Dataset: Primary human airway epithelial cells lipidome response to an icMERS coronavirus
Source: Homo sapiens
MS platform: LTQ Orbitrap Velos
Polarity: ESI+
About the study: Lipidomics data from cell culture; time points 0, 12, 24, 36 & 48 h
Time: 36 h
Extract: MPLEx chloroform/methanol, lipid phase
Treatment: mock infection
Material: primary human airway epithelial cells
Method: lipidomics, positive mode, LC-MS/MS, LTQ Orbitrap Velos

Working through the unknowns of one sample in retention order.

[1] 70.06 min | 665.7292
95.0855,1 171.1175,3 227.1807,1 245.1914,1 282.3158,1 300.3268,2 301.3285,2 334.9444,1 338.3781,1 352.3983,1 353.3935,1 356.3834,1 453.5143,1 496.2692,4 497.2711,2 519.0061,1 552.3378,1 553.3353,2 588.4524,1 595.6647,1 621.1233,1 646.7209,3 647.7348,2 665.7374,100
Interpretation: By mass alone: 171.1175 C13H15+, 95.0855 C7H11+.

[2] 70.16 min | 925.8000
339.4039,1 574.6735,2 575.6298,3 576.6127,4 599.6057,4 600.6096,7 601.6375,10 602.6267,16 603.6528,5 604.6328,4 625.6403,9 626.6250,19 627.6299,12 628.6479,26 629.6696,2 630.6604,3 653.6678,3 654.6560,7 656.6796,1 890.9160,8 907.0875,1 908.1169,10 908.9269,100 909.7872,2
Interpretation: Ion formula probably C59H106NO6+. What was isolated is the M+1 isotope of that ion.

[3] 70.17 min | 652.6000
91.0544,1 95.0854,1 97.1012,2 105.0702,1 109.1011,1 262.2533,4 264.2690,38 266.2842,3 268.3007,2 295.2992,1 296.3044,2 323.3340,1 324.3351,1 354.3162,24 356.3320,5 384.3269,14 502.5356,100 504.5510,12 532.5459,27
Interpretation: Formula candidates: C44H78NO2+, score 0.49.

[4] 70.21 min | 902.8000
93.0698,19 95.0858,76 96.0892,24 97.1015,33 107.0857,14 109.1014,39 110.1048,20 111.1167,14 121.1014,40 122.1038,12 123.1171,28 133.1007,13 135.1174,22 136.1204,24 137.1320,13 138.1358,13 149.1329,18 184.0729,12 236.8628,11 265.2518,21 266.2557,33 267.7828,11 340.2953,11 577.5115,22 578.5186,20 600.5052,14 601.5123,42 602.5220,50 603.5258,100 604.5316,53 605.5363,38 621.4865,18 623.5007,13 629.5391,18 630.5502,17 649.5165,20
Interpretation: By mass alone: 149.1329 C11H17+, 137.1320 C10H17+, 135.1174 C10H15+, 133.1007 C10H13+, 123.1171 C9H15+, 121.1014 C9H13+, 111.1167 C8H15+, 109.1014 C8H13+, 107.0857 C8H11+, 97.1015 C7H13+, 95.0858 C7H11+, 93.0698 C7H9+.

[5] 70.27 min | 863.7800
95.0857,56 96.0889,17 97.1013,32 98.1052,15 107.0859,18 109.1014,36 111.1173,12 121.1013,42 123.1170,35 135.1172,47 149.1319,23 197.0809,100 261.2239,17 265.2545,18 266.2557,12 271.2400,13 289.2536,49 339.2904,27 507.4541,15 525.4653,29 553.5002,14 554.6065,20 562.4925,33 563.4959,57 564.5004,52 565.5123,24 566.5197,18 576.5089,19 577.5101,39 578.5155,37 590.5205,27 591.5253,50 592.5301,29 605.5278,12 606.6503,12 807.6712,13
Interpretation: Ion formula probably C53H103N2O6+. Another ion of the same compound would help confirm this.
Assigned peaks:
  95.0857: C7H11+
  97.1013: C7H13+
  107.0859: C8H11+
  109.1014: C8H13+
  111.1173: C8H15+
  121.1013: C9H13+
  123.1170: C9H15+
  135.1172: C10H15+
  149.1319: C11H17+
  197.0809: C10H13O4+
  289.2536: C20H33O+
  339.2904: C21H39O3+
  507.4541: C31H59N2O3+
  525.4653: C31H61N2O4+
  564.5004: C35H66NO4+
  577.5101: C36H67NO4+•
  578.5155: C36H68NO4+
  591.5253: C37H69NO4+•
  592.5301: C37H70NO4+
  605.5278: C37H69N2O4+

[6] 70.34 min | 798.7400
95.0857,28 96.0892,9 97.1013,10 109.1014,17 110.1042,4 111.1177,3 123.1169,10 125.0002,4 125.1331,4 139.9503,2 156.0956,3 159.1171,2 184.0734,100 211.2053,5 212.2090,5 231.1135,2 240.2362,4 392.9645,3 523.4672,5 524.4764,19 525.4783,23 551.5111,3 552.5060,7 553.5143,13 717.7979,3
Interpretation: By mass alone: 123.1169 C9H15+, 109.1014 C8H13+, 97.1013 C7H13+, 95.0857 C7H11+.

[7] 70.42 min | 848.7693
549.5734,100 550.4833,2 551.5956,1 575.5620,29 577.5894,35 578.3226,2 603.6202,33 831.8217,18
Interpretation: Composition C53H102NO6+; not identified further. A better scan would help confirm this.

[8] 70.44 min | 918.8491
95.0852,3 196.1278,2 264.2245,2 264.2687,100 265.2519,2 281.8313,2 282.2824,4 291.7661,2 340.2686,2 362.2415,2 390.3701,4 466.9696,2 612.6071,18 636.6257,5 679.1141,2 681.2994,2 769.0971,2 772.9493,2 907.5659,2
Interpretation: Ion formula probably C58H112NO6+. A better scan would help confirm this.
Assigned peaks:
  264.2687: C18H34N+
  612.6071: C42H78NO+
